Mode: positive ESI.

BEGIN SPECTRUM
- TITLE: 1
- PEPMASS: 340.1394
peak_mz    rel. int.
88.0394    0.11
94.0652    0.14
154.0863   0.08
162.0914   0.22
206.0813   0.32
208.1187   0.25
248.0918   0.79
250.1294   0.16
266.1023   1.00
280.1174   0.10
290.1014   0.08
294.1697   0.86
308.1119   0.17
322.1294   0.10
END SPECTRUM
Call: C16H22NO7+; most likely C16H21NO7 as [M+H]+. No structure assigned. Eluted at 4.3 min.
Annotated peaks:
  88.0394 C3H6NO2+
  94.0652 C6H8N+
  154.0863 C8H12NO2+
  162.0914 C10H12NO+
  206.0813 C11H12NO3+
  208.1187 C8H18NO5+
  248.0918 C13H14NO4+ (loss of C3H8O3)
  266.1023 C13H16NO5+ (loss of C3H6O2)
  280.1174 C14H18NO5+ (loss of C2H4O2)
  290.1014 C15H16NO5+ (loss of CH6O2)
  308.1119 C15H18NO6+ (loss of CH4O)
  322.1294 C16H20NO6+ (loss of H2O)

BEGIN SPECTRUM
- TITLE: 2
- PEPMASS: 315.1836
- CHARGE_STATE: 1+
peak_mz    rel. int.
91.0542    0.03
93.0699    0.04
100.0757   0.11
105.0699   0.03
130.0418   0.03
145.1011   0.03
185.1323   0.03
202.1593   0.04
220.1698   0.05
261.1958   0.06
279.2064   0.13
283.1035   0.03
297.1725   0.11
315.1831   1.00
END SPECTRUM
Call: Mass differences fit H2O to 297.1725, HCl to 279.2064. Low-mass fragments fit 145.1011 C11H13+, 105.0699 C8H9+, 100.0757 C5H10NO+, 93.0699 C7H9+, 91.0542 C7H7+. Formula candidates: C16H28ClN2O2+ 0.15. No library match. Eluted at 4.3 min.

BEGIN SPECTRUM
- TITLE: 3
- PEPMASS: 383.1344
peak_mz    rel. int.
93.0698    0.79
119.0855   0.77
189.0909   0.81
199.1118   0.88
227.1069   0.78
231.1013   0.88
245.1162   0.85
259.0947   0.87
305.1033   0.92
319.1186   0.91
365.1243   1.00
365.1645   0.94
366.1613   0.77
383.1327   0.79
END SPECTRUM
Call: C18H23O9+; most likely C18H22O9 as [M+H]+. No structure assigned. Eluted at 4.3 min.
Annotated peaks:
  93.0698 C7H9+
  119.0855 C9H11+
  189.0909 C12H13O2+
  199.1118 C14H15O+
  227.1069 C15H15O2+
  231.1013 C14H15O3+
  245.1162 C15H17O3+
  319.1186 C17H19O6+ (loss of CH2O2 + H2O)
  365.1243 C18H21O8+ (loss of H2O)
  383.1327 C18H23O9+ (precursor)

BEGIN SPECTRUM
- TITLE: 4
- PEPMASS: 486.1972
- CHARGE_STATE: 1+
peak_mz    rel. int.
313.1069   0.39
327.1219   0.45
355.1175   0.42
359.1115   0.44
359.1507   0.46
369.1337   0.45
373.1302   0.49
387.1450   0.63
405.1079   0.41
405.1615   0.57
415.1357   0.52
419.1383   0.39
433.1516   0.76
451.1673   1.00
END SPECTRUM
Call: Composition C22H32NO11+; not identified further. Eluted at 4.3 min.

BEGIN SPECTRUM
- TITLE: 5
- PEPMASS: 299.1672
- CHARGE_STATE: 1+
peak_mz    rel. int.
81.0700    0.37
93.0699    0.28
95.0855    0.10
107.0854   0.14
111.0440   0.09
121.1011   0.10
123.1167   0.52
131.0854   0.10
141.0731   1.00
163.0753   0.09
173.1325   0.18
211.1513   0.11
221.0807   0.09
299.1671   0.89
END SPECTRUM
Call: Tentative composition C16H27O3S+. A better scan would help confirm this. Eluted at 4.4 min.
Annotated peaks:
  81.0700 C6H9+
  93.0699 C7H9+
  95.0855 C7H11+
  107.0854 C8H11+
  111.0440 C6H7O2+
  121.1011 C9H13+
  123.1167 C9H15+
  131.0854 C10H11+
  141.0731 C8H13S+
  163.0753 C10H11O2+
  173.1325 C13H17+
  211.1513 C13H23S+ (loss of C3H4O3)
  299.1671 C16H27O3S+ (precursor)

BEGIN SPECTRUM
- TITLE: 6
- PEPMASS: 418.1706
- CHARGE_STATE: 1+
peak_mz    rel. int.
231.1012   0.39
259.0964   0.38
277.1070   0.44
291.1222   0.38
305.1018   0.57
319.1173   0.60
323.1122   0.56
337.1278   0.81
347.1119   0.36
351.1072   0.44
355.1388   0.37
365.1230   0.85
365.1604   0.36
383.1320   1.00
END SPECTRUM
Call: C18H28NO10+; most likely C18H24O10 as [M+NH4]+. No structure assigned. Eluted at 4.4 min.
Annotated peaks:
  259.0964 C15H15O4+
  277.1070 C15H17O5+
  291.1222 C16H19O5+
  305.1018 C16H17O6+
  319.1173 C17H19O6+ (loss of CH9NO4)
  323.1122 C16H19O7+ (loss of C2H9NO3)
  337.1278 C17H21O7+ (loss of CH7NO3)
  347.1119 C18H19O7+ (loss of H9NO3)
  351.1072 C17H19O8+ (loss of CH9NO2)
  355.1388 C17H23O8+ (loss of CH5NO2)
  365.1230 C18H21O8+ (loss of 2 H2O + NH3)

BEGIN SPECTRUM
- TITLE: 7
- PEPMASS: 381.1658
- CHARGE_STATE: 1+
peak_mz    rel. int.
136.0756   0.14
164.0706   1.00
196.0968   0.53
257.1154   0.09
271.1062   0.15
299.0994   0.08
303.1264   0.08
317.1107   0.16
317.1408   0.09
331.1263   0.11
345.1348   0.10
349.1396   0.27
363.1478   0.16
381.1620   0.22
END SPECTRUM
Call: Likely calcium adduct ion: CaC12H29N4O7+. Eluted at 4.4 min.

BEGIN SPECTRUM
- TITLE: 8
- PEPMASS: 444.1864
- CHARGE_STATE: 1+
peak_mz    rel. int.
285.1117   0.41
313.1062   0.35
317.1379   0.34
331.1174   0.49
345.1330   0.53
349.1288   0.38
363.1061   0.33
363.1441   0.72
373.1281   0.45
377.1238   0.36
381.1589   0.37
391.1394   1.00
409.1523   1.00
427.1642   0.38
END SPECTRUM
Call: C20H30NO10+; most likely C20H26O10 as [M+NH4]+. No structure assigned. Eluted at 4.4 min.
Annotated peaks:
  285.1117 C17H17O4+
  313.1062 C18H17O5+
  317.1379 C18H21O5+
  331.1174 C18H19O6+
  345.1330 C19H21O6+ (loss of CH9NO4)
  349.1288 C18H21O7+ (loss of C2H9NO3)
  363.1061 C18H19O8+ (loss of C2H11NO2)
  363.1441 C19H23O7+ (loss of CH7NO3)
  373.1281 C20H21O7+ (loss of H9NO3)
  377.1238 C19H21O8+ (loss of CH9NO2)
  391.1394 C20H23O8+ (loss of 2 H2O + NH3)

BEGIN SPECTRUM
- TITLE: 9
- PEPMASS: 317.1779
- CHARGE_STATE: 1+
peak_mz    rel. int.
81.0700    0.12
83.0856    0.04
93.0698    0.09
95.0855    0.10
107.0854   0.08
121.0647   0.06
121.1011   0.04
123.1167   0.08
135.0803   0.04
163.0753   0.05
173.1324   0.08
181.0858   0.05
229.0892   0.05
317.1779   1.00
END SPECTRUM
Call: Formula candidates: C16H29O4S+ 0.52. If right, neutral C16H28O4S, [M+H]+. If C16H29O4S+: assigned ions: 229.0892 C11H17O3S+, 181.0858 C10H13O3+, 173.1324 C13H17+, 163.0753 C10H11O2+, 135.0803 C9H11O+, 123.1167 C9H15+, 121.1011 C9H13+, 121.0647 C8H9O+, 107.0854 C8H11+, 95.0855 C7H11+, 93.0698 C7H9+, 83.0856 C6H11+, 81.0700 C6H9+. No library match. Eluted at 4.5 min.

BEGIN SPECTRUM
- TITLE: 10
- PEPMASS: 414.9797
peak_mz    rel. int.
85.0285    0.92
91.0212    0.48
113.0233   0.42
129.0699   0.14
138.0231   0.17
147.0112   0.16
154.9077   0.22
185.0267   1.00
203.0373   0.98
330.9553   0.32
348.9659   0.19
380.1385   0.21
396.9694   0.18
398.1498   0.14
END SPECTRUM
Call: Mass differences fit H2O to 396.9694. Low-mass fragments fit 129.0699 C10H9+, 113.0233 C5H5O3+, 85.0285 C4H5O2+. Formula: undetermined. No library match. Eluted at 4.5 min.

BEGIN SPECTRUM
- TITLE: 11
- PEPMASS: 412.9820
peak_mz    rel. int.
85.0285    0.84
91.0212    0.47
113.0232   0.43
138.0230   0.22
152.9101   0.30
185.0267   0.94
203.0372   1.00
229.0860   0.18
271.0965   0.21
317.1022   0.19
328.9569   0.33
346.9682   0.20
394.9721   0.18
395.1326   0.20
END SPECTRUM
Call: Mass differences fit H2O to 394.9721. Low-mass fragments fit 113.0232 C5H5O3+, 85.0285 C4H5O2+. Formula: undetermined. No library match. Eluted at 4.5 min.

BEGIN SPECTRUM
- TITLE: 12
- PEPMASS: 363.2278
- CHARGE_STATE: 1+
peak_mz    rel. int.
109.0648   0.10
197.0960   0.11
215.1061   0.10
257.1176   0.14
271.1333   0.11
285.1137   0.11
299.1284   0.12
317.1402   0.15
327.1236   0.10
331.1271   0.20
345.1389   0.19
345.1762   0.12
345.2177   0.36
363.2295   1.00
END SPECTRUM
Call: Mass differences fit H2O to 345.2177. Low-mass fragments fit 109.0648 C7H9O+. Formula: undetermined. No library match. Eluted at 4.5 min.

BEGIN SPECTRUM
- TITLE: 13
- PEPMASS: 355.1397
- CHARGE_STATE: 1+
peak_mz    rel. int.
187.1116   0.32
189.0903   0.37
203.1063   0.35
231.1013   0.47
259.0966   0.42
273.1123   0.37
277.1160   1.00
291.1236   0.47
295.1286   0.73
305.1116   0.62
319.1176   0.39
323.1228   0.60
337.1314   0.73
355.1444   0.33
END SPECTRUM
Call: C17H23O8+; most likely C17H22O8 as [M+H]+. No structure assigned. Eluted at 4.6 min.
Annotated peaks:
  187.1116 C13H15O+
  189.0903 C12H13O2+
  203.1063 C13H15O2+
  231.1013 C14H15O3+
  259.0966 C15H15O4+ (loss of C2H8O4)
  273.1123 C16H17O4+ (loss of CH6O4)
  291.1236 C16H19O5+ (loss of CH2O2 + H2O)
  319.1176 C17H19O6+ (loss of 2 H2O)

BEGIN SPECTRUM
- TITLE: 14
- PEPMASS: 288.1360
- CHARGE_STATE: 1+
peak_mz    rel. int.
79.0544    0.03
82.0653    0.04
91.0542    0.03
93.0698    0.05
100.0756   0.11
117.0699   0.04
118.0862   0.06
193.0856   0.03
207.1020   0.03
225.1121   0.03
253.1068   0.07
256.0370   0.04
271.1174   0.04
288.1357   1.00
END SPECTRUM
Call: Low-mass fragments fit 118.0862 C5H12NO2+, 117.0699 C9H9+, 100.0756 C5H10NO+, 93.0698 C7H9+, 91.0542 C7H7+, 82.0653 C5H8N+, 79.0544 C6H7+. Formula: undetermined. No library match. Eluted at 4.6 min.

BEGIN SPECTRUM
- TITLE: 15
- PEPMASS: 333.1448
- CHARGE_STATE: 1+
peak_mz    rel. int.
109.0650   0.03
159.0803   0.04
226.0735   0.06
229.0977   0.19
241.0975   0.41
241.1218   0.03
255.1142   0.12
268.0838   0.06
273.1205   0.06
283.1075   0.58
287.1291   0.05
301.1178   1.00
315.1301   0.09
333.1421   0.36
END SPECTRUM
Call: C17H21N2O5+; most likely C17H20N2O5 as [M+H]+. No structure assigned. Eluted at 4.6 min.
Annotated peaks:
  229.0977 C13H13N2O2+
  241.0975 C14H13N2O2+ (loss of C3H8O3)
  283.1075 C16H15N2O3+ (loss of CH6O2)
  301.1178 C16H17N2O4+ (loss of CH4O)
  333.1421 C17H21N2O5+ (precursor)

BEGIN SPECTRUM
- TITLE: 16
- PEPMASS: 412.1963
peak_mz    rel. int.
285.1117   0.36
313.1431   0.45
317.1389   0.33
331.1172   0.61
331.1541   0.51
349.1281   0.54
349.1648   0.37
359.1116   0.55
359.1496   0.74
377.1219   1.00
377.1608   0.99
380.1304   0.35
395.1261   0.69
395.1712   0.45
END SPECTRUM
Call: Composition C20H30NO8+; not identified further. Eluted at 4.6 min.
Annotated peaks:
  285.1117 C17H17O4+
  313.1431 C19H21O4+ (loss of CH9NO4)
  317.1389 C18H21O5+ (loss of C2H9NO3)
  331.1172 C18H19O6+ (loss of C2H11NO2)
  331.1541 C19H23O5+ (loss of CH7NO3)
  349.1281 C18H21O7+ (loss of C2H9NO)
  349.1648 C19H25O6+ (loss of CH5NO2)
  359.1496 C20H23O6+ (loss of 2 H2O + NH3)
  377.1608 C20H25O7+ (loss of H2O + NH3)
  395.1712 C20H27O8+ (loss of NH3)

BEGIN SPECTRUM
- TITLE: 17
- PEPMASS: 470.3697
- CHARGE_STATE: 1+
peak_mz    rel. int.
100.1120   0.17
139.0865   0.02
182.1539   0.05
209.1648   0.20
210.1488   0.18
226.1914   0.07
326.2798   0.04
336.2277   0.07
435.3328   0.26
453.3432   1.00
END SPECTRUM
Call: [M+NH4]+ of C24H44N4O4; best candidate, uncertain: O=C1CCCCC(=O)NCCCCCCNC(=O)CCCCC(=O)NCCCCCCN1. Class: Lactams. Eluted at 4.7 min.
Annotated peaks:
  100.1120 C6H14N+
  182.1539 C11H20NO+
  209.1648 C12H21N2O+
  210.1488 C12H20NO2+
  226.1914 C12H24N3O+
  435.3328 C24H43N4O3+ (loss of H2O + NH3)
  453.3432 C24H45N4O4+ (loss of NH3)
Ranked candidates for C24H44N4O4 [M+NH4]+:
  O=C1CCCCC(=O)NCCCCCCNC(=O)CCCCC(=O)NCCCCCCN1, p=68%
  not listed, p=32%

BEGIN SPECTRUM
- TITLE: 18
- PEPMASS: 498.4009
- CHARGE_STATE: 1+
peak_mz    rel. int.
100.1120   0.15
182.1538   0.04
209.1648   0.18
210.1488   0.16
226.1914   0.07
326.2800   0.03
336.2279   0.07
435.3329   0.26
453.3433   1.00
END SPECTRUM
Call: Mass differences fit C2H7N to 453.3433. Low-mass fragments fit 100.1120 C6H14N+. Formula: undetermined. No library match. Eluted at 4.7 min.

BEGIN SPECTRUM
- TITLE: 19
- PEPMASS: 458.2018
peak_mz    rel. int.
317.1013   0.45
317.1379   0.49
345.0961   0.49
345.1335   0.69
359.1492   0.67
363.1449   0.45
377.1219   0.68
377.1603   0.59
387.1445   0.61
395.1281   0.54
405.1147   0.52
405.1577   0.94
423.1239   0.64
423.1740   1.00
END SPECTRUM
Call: C21H32NO10+; most likely C21H28O10 as [M+NH4]+. No structure assigned. Eluted at 4.7 min.
Annotated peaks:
  317.1379 C18H21O5+
  345.0961 C18H17O7+
  345.1335 C19H21O6+
  359.1492 C20H23O6+ (loss of CH9NO4)
  363.1449 C19H23O7+ (loss of C2H9NO3)
  377.1219 C19H21O8+ (loss of C2H11NO2)
  377.1603 C20H25O7+ (loss of CH7NO3)
  387.1445 C21H23O7+ (loss of H9NO3)

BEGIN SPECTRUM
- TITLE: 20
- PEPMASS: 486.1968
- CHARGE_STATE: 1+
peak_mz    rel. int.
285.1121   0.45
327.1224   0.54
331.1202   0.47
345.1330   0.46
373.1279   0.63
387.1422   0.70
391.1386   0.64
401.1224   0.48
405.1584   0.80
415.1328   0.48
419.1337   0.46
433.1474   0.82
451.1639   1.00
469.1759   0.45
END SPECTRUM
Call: Composition C22H32NO11+; not identified further. Eluted at 4.7 min.
Annotated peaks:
  327.1224 C19H19O5+
  345.1330 C19H21O6+
  373.1279 C20H21O7+
  387.1422 C21H23O7+ (loss of CH9NO4)
  391.1386 C20H23O8+ (loss of C2H9NO3)
  401.1224 C21H21O8+ (loss of CH11NO3)
  419.1337 C21H23O9+ (loss of CH9NO2)

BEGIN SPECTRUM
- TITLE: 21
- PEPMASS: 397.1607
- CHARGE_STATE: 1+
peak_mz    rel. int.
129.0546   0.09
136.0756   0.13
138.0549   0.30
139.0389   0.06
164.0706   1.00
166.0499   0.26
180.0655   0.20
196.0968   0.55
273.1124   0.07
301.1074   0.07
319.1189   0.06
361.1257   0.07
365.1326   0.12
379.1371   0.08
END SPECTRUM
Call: Likely calcium adduct ion: CaC12H29N4O8+. Eluted at 4.7 min.

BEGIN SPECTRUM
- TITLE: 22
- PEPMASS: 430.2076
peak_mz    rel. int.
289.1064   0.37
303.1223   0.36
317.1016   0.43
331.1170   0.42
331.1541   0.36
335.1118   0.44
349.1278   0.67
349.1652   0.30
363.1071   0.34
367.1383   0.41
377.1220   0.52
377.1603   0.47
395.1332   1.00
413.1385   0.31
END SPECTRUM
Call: C20H32NO9+; most likely C20H28O9 as [M+NH4]+. No structure assigned. Eluted at 4.8 min.
Annotated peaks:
  303.1223 C17H19O5+
  317.1016 C17H17O6+
  331.1170 C18H19O6+ (loss of C2H13NO3)
  331.1541 C19H23O5+ (loss of CH9NO4)
  335.1118 C17H19O7+ (loss of C3H13NO2)
  349.1278 C18H21O7+ (loss of C2H11NO2)
  349.1652 C19H25O6+ (loss of CH7NO3)
  367.1383 C18H23O8+ (loss of C2H9NO)
  377.1603 C20H25O7+ (loss of 2 H2O + NH3)

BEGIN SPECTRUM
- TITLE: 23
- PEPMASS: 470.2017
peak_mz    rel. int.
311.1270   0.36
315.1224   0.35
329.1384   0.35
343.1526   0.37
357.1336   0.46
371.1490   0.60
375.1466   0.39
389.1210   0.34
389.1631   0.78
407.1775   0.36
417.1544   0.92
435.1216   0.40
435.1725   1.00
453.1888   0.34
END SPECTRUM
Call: Composition C22H32NO10+; not identified further. Eluted at 4.8 min.

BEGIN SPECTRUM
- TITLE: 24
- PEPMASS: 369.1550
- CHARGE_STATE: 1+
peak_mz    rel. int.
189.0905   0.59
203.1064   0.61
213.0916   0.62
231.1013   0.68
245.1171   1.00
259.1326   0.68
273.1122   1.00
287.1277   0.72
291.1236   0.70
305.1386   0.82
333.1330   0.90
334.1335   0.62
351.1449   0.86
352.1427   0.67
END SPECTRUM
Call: C18H25O8+; most likely C18H24O8 as [M+H]+. No structure assigned. Eluted at 4.8 min.
Annotated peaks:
  189.0905 C12H13O2+
  203.1064 C13H15O2+
  231.1013 C14H15O3+
  245.1171 C15H17O3+
  259.1326 C16H19O3+
  273.1122 C16H17O4+ (loss of C2H8O4)
  287.1277 C17H19O4+ (loss of CH6O4)
  291.1236 C16H19O5+ (loss of C2H6O3)
  305.1386 C17H21O5+ (loss of CH2O2 + H2O)
  333.1330 C18H21O6+ (loss of 2 H2O)
  351.1449 C18H23O7+ (loss of H2O)

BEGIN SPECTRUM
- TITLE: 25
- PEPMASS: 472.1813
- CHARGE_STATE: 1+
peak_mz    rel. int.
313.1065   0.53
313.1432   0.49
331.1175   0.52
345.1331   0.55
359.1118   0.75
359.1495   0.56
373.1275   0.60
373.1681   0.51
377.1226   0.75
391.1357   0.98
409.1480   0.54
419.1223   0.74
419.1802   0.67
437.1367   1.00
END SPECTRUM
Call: Composition C21H30NO11+; not identified further. Eluted at 4.8 min.
Annotated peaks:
  313.1065 C18H17O5+
  313.1432 C19H21O4+
  331.1175 C18H19O6+
  345.1331 C19H21O6+
  359.1118 C19H19O7+
  359.1495 C20H23O6+
  373.1275 C20H21O7+ (loss of CH9NO4)
  377.1226 C19H21O8+ (loss of C2H9NO3)
  409.1480 C20H25O9+ (loss of CH5NO2)
  419.1802 C18H29NO10+•

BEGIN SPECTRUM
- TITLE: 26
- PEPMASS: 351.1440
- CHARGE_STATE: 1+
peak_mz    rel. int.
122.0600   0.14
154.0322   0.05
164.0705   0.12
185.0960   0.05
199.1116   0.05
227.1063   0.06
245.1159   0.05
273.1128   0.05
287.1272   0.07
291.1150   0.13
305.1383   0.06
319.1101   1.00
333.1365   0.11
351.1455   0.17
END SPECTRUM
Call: Composition C18H23O7+; not identified further. A better scan would help confirm this. Much of the strong signal is not assigned to this ion. Eluted at 4.9 min.

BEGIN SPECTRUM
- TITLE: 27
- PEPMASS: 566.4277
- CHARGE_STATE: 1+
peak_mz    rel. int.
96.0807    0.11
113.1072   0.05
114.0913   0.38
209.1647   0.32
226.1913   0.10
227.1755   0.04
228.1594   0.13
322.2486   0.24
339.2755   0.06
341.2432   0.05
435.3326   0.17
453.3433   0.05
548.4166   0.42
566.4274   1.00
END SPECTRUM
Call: [M+H]+ of C30H55N5O5; best candidate, uncertain: O=C1CCCCCNC(=O)CCCCCNC(=O)CCCCCNC(=O)CCCCCNC(=O)CCCCCN1. Eluted at 4.9 min.
Annotated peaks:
  96.0807 C6H10N+
  113.1072 C6H13N2+
  114.0913 C6H12NO+
  209.1647 C12H21N2O+
  226.1913 C12H24N3O+
  227.1755 C12H23N2O2+
  228.1594 C12H22NO3+
  322.2486 C18H32N3O2+
  339.2755 C18H35N4O2+
  341.2432 C18H33N2O4+
  435.3326 C24H43N4O3+
  453.3433 C24H45N4O4+
  548.4166 C30H54N5O4+ (loss of H2O)
  566.4274 C30H56N5O5+ (precursor)
Ranked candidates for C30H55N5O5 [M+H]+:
  O=C1CCCCCNC(=O)CCCCCNC(=O)CCCCCNC(=O)CCCCCNC(=O)CCCCCN1, p=58%
  not listed, p=42%

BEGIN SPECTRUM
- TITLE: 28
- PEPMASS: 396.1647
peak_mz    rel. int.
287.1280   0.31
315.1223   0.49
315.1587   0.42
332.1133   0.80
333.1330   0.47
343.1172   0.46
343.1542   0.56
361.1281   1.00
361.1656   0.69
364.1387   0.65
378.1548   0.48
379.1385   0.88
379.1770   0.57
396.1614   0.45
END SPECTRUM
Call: Tentative composition C19H26NO8+. Eluted at 4.9 min.
Annotated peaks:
  287.1280 C17H19O4+
  315.1223 C18H19O5+ (loss of CH7NO3)
  332.1133 C17H18NO6+ (loss of C2H8O2)
  333.1330 C18H21O6+ (loss of CH5NO2)
  343.1172 C19H19O6+ (loss of 2 H2O + NH3)
  361.1281 C19H21O7+ (loss of H2O + NH3)
  364.1387 C18H22NO7+ (loss of CH4O)
  378.1548 C19H24NO7+ (loss of H2O)
  379.1385 C19H23O8+ (loss of NH3)
  396.1614 C19H26NO8+ (precursor)

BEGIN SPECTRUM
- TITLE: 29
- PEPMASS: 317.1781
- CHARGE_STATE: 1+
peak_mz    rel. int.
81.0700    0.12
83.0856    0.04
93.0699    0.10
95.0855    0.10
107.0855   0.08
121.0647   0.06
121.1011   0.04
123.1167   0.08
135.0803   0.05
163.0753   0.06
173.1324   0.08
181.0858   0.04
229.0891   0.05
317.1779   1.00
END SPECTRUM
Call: Formula candidates: C16H29O4S+ 0.50. If right, neutral C16H28O4S, [M+H]+. If C16H29O4S+: peaks explained: 229.0891 C11H17O3S+, 181.0858 C10H13O3+, 173.1324 C13H17+, 163.0753 C10H11O2+, 135.0803 C9H11O+, 123.1167 C9H15+, 121.1011 C9H13+, 121.0647 C8H9O+, 107.0855 C8H11+, 95.0855 C7H11+, 93.0699 C7H9+, 83.0856 C6H11+, 81.0700 C6H9+. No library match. Eluted at 4.9 min.

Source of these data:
Source given for the study: environmental samples
Mass spectrometer: Q Exactive
Study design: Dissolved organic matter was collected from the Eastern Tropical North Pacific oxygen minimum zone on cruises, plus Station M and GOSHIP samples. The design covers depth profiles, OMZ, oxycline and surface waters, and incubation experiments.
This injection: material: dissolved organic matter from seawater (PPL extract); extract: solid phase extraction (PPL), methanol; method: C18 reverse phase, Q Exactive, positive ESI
Study: Lab ETNP 2017 and 2018
